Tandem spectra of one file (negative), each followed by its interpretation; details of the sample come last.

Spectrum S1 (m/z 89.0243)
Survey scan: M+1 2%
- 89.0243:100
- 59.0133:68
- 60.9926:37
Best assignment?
Likely formula C3H6O3 ([M-H]-, ion C3H5O3-). This scan alone may not settle the call. Observed at 2393 s.
Peak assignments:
89.0243: C3H5O3- (precursor)
60.9926: CHO3-
59.0133: C2H3O2-
Ranked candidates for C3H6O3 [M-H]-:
0.29 Methoxyacetic acid, COCC(=O)O
0.09 oxetane-2,2-diol, OC1(O)CCO1
0.08 2-methyloxirane-2,3-diol, CC1(O)OC1O
0.54 not listed

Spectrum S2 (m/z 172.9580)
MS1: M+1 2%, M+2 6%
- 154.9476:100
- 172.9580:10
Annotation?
Reads as inorganic or metal-containing ion. Observed at 2401 s.

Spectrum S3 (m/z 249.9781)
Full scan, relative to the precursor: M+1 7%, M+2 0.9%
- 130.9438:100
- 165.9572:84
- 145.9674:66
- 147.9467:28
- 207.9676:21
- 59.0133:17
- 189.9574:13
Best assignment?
Reads as inorganic or metal-containing ion. Observed at 2401 s.

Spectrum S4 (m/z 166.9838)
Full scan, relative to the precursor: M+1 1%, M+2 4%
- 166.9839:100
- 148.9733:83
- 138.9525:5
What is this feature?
Reads as iron adduct ion (FeC3H11O2S-). This scan alone may not settle the call. Observed at 2439 s.

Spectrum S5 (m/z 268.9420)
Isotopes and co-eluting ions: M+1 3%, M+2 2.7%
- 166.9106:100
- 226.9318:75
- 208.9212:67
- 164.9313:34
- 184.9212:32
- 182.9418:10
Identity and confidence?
Reads as inorganic or metal-containing ion. Observed at 2459 s.

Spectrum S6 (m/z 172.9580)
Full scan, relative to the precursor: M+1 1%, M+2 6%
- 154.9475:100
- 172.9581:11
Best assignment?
Reads as inorganic or metal-containing ion. Observed at 2461 s.

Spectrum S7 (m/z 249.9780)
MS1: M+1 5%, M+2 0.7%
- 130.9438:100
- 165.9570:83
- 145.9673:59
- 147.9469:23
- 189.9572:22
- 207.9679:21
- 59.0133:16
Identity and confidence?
Reads as inorganic or metal-containing ion. Observed at 2462 s.

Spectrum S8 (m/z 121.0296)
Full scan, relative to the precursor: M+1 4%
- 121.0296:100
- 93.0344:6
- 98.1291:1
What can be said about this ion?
Likely formula C7H6O2 ([M-H]-, ion C7H5O2-). This scan alone may not settle the call. Observed at 2464 s.
Peak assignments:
121.0296: C7H5O2- (precursor)
93.0344: C6H5O-
Ranked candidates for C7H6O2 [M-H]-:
0.28 3-Hydroxybenzaldehyde, O=Cc1cccc(O)c1
0.06 2-hydroxy-4-methylidenecyclohexa-2,5-dien-1-one, C=C1C=CC(=O)C(O)=C1
0.04 2-Hydroxybenzaldehyde, O=Cc1ccccc1O
0.62 not listed

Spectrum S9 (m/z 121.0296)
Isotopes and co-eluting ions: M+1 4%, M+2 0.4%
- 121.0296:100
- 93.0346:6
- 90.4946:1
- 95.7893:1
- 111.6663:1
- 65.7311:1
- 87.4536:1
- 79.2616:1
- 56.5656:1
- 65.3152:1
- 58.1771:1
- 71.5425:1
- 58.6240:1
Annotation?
Ion formula C7H5O2-; adduct and structure open. This scan alone may not settle the call. Observed at 2472 s.

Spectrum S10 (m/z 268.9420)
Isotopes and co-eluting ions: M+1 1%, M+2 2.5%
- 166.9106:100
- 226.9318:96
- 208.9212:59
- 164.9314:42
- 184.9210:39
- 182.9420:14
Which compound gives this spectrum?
Reads as inorganic or metal-containing ion. Observed at 2489 s.

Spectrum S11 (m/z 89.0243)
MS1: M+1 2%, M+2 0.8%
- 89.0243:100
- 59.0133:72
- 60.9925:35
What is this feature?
Likely formula C3H6O3 ([M-H]-, ion C3H5O3-). Observed at 2499 s.
Peak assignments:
89.0243: C3H5O3- (precursor)
60.9925: CHO3-
59.0133: C2H3O2-
Ranked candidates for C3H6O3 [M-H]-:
0.13 2-methyloxirane-2,3-diol, CC1(O)OC1O
0.09 Methoxyacetic acid, COCC(=O)O
0.08 oxetane-2,2-diol, OC1(O)CCO1
0.08 Glyceraldehyde, O=CC(O)CO
0.62 not listed

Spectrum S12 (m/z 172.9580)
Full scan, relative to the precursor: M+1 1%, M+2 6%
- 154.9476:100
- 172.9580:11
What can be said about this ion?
Reads as inorganic or metal-containing ion. Observed at 2499 s.

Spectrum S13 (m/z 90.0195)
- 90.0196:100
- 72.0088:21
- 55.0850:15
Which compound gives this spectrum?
Best ion formula, uncertain: C2H4NO3-. This scan alone may not settle the call. Observed at 2507 s.
Peak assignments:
90.0196: C2H4NO3- (precursor)
72.0088: C2H2NO2-
Ranked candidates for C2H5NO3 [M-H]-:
0.19 Aminooxyacetic acid, NOCC(=O)O
0.81 not listed

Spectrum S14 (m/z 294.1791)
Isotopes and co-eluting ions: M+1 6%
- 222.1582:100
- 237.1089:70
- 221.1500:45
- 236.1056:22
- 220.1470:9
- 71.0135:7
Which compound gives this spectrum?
Ion formula C17H25O4-; adduct and structure open. What was isolated is the M+1 isotope of that ion. Observed at 2510 s.

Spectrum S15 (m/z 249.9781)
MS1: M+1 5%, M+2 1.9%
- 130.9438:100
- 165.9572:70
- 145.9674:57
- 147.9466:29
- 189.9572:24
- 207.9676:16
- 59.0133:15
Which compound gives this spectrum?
Reads as inorganic or metal-containing ion. Observed at 2510 s.

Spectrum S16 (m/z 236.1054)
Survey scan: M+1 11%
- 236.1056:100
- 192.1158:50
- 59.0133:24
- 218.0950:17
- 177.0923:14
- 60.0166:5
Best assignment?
Mass differences fit H2O to 218.0950, CO2 to 192.1158. Observed at 2511 s.

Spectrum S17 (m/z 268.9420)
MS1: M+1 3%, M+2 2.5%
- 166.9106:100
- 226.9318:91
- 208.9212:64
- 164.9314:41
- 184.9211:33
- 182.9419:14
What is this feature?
Reads as inorganic or metal-containing ion. Observed at 2512 s.

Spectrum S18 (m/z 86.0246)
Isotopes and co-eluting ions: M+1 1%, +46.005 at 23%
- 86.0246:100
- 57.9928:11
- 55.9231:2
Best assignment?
Likely formula C3H5NO2 ([M-H]-, ion C3H4NO2-). This scan alone may not settle the call. Observed at 2515 s.
Peak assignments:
86.0246: C3H4NO2- (precursor)
57.9928: CNO2-
Ranked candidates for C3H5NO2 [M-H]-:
0.21 Dehydroalanine, C=C(N)C(=O)O
0.79 not listed

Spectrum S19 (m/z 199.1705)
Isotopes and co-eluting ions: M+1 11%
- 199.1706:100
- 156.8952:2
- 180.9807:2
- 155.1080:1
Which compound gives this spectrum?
Best ion formula, uncertain: C12H23O2-. Observed at 2517 s.

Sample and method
Organism: Mus musculus
Acquired on: Thermo Exactive Plus Orbitrap
Treatment: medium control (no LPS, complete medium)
Material: bone marrow-derived macrophages
Method: HILIC, negative mode
Genotype: wild type
Time: 9 h
This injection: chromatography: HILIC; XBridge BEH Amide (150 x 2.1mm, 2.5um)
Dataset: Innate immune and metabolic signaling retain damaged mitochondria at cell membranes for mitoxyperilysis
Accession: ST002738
